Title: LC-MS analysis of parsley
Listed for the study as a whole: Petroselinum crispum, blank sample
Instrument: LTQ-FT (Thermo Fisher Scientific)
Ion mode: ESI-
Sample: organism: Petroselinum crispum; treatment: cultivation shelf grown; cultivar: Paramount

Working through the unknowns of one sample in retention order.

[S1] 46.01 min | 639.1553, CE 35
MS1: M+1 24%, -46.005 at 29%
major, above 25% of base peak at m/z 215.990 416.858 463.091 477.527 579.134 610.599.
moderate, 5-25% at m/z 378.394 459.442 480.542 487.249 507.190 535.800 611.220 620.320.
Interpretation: Best ion formula, uncertain: C28H31O17-. This scan alone may not settle the call. Much of the strong signal is not assigned to this ion.

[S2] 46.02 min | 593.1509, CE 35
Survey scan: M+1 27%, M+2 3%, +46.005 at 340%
major, above 25% of base peak at m/z 299.093 [C17H15O5-].
moderate, 5-25% at m/z 283.991 285.134 [C14H21O6-] 461.167.
minor, below 5% at m/z 341.226 447.253 473.173 549.375.
Interpretation: Best ion formula, uncertain: C27H29O15-.

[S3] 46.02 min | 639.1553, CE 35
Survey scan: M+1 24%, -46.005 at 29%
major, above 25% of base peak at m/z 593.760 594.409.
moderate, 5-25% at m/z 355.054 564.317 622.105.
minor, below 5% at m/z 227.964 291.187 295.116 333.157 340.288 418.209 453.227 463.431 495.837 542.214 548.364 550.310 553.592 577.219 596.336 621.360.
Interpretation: Best ion formula, uncertain: C28H31O17-. Much of the strong signal is not assigned to this ion.

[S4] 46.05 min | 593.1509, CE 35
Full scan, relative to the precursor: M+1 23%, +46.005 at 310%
major, above 25% of base peak at m/z 284.057 299.072 [C20H11O3-].
moderate, 5-25% at m/z 285.059 341.058 [C7H17O15-] 461.188.
minor, below 5% at m/z 447.138 473.294.
Interpretation: Best ion formula, uncertain: C27H29O15-. This scan alone may not settle the call.

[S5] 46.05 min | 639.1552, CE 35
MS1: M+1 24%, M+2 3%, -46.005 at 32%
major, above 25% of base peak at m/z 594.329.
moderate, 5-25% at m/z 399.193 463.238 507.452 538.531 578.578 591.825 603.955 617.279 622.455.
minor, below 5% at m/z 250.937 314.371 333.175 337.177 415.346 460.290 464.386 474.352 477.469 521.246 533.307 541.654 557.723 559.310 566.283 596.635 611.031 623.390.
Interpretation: Best ion formula, uncertain: C28H31O17-. This scan alone may not settle the call. Much of the strong signal is not assigned to this ion.

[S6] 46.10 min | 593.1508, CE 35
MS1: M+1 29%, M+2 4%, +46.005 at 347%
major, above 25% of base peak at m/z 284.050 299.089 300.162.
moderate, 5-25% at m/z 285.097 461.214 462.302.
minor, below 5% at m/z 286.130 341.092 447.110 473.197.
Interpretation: Best ion formula, uncertain: C27H29O15-. This scan alone may not settle the call.

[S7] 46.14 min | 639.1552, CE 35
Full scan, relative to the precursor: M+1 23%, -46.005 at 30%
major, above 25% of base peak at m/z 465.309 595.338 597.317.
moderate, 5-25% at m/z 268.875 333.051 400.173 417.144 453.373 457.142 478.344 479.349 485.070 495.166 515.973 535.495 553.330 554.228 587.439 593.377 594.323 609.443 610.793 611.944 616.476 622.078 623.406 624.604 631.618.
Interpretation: Best ion formula, uncertain: C28H31O17-. Much of the strong signal is not assigned to this ion.

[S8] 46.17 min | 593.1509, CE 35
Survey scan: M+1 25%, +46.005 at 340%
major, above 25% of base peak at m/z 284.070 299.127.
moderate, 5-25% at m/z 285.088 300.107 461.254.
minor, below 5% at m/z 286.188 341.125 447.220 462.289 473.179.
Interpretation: Best ion formula, uncertain: C27H29O15-. This scan alone may not settle the call.

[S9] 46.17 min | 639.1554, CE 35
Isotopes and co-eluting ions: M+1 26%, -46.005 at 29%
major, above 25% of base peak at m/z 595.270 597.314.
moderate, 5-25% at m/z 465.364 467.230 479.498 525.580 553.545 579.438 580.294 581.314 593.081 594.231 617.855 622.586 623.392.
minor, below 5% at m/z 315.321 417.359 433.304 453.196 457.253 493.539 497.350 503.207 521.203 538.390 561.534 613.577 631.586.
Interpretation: Best ion formula, uncertain: C28H31O17-. Much of the strong signal is not assigned to this ion.

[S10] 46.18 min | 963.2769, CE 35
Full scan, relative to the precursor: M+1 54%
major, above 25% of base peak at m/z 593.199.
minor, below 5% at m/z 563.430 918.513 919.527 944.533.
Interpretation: Best ion formula, uncertain: C44H51O24-. This scan alone may not settle the call.

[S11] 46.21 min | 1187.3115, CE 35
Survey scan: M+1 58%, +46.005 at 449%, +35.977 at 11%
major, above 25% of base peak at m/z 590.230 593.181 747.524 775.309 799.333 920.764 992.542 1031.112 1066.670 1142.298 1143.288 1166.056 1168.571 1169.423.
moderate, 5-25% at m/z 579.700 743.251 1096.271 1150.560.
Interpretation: Best ion formula, uncertain: C54H59O30-. This ion alone may not settle the call. Much of the strong signal is not assigned to this ion.

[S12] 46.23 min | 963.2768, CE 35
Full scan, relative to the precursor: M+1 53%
major, above 25% of base peak at m/z 593.269 [C41H37O4-].
moderate, 5-25% at m/z 594.324 915.182.
minor, below 5% at m/z 299.273 461.291 657.364 787.213 788.206 801.476 902.538 919.447 920.563 921.715 945.243 946.320.
Interpretation: Best ion formula, uncertain: C44H51O24-. This scan alone may not settle the call.

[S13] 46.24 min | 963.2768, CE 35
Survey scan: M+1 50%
major, above 25% of base peak at m/z 593.243 [C26H41O15-].
moderate, 5-25% at m/z 918.472 945.333.
minor, below 5% at m/z 299.111 786.930 787.632 919.368 944.138.
Interpretation: Best ion formula, uncertain: C44H51O24-.

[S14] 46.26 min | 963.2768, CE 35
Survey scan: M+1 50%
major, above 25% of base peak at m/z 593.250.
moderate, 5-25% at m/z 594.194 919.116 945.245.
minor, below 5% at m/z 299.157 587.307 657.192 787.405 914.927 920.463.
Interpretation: Best ion formula, uncertain: C44H51O24-. This scan alone may not settle the call.

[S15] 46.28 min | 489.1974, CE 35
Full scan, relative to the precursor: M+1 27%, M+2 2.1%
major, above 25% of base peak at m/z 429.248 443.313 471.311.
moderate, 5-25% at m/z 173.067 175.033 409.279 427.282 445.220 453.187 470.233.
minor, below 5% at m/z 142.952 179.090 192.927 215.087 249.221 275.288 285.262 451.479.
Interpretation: The ion is C22H33O12-. This scan alone may not settle the call. Much of the strong signal is not assigned to this ion.

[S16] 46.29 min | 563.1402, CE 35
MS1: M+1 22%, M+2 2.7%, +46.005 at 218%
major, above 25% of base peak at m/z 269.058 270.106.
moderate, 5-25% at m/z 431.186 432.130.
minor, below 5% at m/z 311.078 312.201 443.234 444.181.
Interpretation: Best ion formula, uncertain: C26H27O14-. This scan alone may not settle the call.

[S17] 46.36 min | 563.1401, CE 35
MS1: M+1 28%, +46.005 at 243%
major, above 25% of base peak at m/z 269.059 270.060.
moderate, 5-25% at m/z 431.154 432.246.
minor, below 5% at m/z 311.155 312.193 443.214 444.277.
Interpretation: The ion is C26H27O14-. This scan alone may not settle the call.

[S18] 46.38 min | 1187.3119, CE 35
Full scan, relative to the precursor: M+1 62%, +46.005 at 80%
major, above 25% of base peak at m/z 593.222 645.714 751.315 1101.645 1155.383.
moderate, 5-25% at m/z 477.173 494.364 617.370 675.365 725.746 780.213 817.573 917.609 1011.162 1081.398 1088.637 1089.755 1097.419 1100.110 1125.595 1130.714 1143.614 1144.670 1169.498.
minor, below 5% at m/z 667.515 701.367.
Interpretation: Best ion formula, uncertain: C54H59O30-. This scan alone may not settle the call. Much of the strong signal is not assigned to this ion.

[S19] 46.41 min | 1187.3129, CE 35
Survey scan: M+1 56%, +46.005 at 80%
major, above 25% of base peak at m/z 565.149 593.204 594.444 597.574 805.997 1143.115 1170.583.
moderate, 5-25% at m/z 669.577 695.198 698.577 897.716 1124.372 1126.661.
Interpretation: Best ion formula, uncertain: C54H59O30-. This scan alone may not settle the call. Much of the strong signal is not assigned to this ion.
